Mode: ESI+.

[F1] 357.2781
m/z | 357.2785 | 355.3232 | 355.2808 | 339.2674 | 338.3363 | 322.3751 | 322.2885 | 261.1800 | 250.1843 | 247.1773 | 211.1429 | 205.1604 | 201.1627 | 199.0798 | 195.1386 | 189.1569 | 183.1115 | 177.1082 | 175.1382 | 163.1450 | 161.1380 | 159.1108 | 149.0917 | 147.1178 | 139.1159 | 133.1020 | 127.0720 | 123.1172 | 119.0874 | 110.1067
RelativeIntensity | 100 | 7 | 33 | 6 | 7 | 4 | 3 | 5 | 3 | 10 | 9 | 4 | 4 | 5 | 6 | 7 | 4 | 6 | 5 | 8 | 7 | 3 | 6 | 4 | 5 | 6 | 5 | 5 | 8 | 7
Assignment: Ion formula C24H37O2+; adduct and structure open. A better scan would help confirm this. Observed at 582 s.

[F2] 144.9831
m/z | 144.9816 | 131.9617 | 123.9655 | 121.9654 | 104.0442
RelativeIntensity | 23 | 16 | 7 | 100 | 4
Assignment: Likely inorganic or metal-containing ion. Observed at 588 s.

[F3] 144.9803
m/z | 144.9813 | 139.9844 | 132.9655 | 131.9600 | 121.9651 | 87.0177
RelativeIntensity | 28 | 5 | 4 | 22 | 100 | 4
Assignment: Likely inorganic or metal-containing ion. A better scan would help confirm this. Observed at 584 s.

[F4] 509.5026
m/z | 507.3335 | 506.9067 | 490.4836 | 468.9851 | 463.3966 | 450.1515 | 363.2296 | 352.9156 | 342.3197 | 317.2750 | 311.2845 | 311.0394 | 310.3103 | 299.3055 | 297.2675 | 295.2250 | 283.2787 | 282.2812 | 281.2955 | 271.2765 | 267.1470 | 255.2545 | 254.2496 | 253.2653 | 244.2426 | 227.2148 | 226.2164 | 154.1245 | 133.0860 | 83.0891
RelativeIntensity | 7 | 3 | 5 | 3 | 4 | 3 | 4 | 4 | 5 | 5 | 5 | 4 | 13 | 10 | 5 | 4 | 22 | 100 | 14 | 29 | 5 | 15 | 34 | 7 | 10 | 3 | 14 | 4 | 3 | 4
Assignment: Best ion formula, uncertain: C32H65N2O2+. A better scan would help confirm this. Observed at 580 s.

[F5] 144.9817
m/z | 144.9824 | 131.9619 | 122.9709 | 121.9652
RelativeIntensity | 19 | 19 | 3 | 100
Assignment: Ion formula C2H7ClO3P+; adduct and structure open. A better scan would help confirm this. Some main peaks are unassigned, so the spectrum may be mixed. Observed at 587 s.

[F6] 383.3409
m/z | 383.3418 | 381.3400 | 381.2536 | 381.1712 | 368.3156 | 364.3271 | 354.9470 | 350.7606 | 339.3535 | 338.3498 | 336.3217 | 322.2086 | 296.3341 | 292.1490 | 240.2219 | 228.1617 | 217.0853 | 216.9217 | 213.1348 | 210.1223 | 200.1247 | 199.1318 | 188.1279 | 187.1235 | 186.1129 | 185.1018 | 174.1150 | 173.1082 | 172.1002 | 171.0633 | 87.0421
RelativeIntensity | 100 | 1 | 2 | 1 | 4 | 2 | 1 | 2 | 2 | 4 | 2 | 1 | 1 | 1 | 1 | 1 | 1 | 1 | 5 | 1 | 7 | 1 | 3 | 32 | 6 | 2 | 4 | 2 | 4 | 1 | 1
label | C26H43N2+ precursor | - | - | - | - | - | - | - | - | - | - | - | - | - | - | - | - | - | - | - | - | - | - | C12H15N2+ loss of C14H28 | - | - | C11H14N2+• | C11H13N2+ | C11H12N2+• | - | -
Assignment: Best ion formula, uncertain: C26H43N2+. A better scan would help confirm this. Observed at 585 s.

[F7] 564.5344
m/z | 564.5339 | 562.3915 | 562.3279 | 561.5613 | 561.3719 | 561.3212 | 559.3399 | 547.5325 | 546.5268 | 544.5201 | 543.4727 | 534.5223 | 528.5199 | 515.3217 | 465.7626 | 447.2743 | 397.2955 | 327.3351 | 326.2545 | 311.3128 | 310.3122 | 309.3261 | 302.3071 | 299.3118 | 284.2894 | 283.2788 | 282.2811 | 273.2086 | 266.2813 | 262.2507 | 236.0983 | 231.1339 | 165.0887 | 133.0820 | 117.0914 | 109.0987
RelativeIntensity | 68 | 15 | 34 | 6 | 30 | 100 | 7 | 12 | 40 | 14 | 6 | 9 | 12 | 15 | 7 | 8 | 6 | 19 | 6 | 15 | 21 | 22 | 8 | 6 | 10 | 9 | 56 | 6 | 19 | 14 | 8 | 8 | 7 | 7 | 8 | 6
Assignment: Best ion formula, uncertain: C36H70NO3+. Some main peaks are unassigned, so the spectrum may be mixed. Observed at 580 s.

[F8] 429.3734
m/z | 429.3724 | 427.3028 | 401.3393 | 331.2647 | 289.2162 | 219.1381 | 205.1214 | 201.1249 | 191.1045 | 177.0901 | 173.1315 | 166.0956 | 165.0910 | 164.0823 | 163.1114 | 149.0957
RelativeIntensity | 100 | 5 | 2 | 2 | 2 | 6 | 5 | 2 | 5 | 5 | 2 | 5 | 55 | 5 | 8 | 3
label | C29H49O2+ precursor | - | - | - | - | C14H19O2+ | C13H17O2+ | - | - | C11H13O2+ | - | - | C10H13O2+ | - | C11H15O+ | C10H13O+
Assignment: Likely formula C29H48O2 ([M+H]+, ion C29H49O2+). Likely class: Prenol lipids. Observed at 579 s.
Ranked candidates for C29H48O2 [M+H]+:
C=C(C)CCCC(C)CCCC(C)CCCC1(C)CCc2c(C)c(O)c(C)c(C)c2O1, p=0.30
C=C(C)C(CCC(C)CCCC(C)C)CCC1(C)CCc2c(C)c(O)c(C)c(C)c2O1, p=0.03
not listed, p=0.67

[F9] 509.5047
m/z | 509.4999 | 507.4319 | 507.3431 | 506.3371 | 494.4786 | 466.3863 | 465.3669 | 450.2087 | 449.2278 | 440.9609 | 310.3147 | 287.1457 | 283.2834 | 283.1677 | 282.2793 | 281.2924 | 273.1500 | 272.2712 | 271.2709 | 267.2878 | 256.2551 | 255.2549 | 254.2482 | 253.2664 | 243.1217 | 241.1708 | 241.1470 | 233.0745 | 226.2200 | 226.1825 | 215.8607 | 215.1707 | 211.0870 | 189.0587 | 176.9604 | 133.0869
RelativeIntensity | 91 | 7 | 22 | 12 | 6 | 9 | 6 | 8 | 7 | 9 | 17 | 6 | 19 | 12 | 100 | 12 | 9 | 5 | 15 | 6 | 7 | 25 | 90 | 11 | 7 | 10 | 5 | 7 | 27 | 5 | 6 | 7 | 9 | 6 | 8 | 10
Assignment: Candidate ion formulas, none certain: C32H65N2O2+ (36% of fragment height). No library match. Observed at 581 s.

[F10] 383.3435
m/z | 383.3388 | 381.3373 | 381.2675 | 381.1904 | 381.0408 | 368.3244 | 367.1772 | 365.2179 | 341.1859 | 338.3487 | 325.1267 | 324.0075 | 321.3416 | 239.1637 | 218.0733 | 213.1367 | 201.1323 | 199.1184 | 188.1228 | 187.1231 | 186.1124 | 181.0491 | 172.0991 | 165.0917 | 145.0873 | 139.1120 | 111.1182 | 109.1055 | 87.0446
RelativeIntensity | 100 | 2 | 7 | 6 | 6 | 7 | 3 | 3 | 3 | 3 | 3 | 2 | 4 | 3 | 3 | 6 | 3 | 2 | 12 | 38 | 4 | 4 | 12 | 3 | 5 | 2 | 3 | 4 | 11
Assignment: By mass alone: 139.1120 C9H15O+, 87.0446 C4H7O2+. No confident formula. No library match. Observed at 584 s.

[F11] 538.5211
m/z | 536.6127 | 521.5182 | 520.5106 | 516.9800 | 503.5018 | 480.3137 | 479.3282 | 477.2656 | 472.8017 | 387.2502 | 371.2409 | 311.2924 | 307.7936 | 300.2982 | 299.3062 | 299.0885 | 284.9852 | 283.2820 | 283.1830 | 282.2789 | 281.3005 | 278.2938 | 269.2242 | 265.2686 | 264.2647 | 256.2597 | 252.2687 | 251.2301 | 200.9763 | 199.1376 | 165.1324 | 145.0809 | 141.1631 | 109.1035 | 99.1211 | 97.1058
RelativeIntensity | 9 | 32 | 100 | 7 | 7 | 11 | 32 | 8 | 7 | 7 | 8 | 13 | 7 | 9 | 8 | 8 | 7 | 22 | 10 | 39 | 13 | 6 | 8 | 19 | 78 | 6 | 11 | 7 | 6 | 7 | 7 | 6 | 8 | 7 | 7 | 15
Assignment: Ion formula C34H68NO3+; adduct and structure open. A better scan would help confirm this. Observed at 587 s.

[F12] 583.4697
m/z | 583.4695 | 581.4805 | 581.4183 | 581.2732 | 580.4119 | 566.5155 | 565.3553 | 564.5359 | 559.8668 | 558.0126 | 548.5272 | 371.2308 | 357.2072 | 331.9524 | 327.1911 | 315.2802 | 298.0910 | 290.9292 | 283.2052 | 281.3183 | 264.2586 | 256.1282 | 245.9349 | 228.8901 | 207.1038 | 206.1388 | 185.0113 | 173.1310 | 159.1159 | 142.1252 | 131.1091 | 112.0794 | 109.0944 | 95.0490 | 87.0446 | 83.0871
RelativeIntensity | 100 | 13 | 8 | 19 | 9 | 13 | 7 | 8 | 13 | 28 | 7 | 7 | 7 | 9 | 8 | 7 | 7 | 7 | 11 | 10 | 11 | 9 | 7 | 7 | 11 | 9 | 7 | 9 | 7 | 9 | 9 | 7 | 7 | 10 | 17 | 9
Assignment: Ion formula C36H64NaO4+; adduct and structure open. This ion alone may not settle the call. Observed at 588 s.

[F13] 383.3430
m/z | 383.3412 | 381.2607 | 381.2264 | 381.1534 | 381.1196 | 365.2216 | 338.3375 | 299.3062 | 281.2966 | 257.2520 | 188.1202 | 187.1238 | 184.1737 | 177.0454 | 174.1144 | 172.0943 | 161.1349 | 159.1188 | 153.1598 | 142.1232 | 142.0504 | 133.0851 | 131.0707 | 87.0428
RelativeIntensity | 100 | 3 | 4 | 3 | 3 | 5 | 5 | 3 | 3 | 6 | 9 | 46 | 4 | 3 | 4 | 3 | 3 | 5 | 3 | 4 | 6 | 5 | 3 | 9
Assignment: Best ion formula, uncertain: C26H43N2+. A better scan would help confirm this. Observed at 584 s.

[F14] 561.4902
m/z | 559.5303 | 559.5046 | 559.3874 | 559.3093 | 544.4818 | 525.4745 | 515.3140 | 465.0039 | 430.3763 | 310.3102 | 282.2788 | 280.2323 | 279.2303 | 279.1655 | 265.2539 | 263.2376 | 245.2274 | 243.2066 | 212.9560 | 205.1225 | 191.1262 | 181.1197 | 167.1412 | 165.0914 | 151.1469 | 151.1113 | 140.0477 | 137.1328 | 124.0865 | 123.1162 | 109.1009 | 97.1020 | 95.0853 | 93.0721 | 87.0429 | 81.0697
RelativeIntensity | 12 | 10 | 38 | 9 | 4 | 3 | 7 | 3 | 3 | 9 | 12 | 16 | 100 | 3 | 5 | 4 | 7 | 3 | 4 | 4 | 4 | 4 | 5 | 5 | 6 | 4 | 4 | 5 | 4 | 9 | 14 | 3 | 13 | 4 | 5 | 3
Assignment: By mass alone: 165.0914 C10H13O2+, 137.1328 C10H17+, 109.1009 C8H13+, 95.0853 C7H11+. No confident formula. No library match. Observed at 588 s.

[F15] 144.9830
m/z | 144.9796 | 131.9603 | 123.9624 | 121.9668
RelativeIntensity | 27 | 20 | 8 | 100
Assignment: Likely inorganic or metal-containing ion. Observed at 585 s.

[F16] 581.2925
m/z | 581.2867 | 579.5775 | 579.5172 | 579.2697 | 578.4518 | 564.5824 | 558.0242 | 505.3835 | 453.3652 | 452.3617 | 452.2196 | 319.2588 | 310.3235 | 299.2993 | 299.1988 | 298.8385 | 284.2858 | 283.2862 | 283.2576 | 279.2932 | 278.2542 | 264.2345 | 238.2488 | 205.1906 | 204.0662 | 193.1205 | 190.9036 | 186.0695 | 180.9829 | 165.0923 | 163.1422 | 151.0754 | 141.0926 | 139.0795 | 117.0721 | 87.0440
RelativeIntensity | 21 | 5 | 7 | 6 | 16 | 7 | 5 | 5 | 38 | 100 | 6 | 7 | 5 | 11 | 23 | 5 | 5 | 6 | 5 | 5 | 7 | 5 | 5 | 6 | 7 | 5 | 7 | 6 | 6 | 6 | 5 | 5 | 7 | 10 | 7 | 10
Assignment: By mass alone: 151.0754 C9H11O2+, 87.0440 C4H7O2+. No confident formula. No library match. Observed at 579 s.

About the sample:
Species: Homo sapiens
MS platform: maXis
Preparation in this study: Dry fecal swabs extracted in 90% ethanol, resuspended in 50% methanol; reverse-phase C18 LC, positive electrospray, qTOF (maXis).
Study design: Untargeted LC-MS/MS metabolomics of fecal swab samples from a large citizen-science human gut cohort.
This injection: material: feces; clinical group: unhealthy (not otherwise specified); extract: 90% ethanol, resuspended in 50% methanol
Study: AmericanGut3K dataset
MassIVE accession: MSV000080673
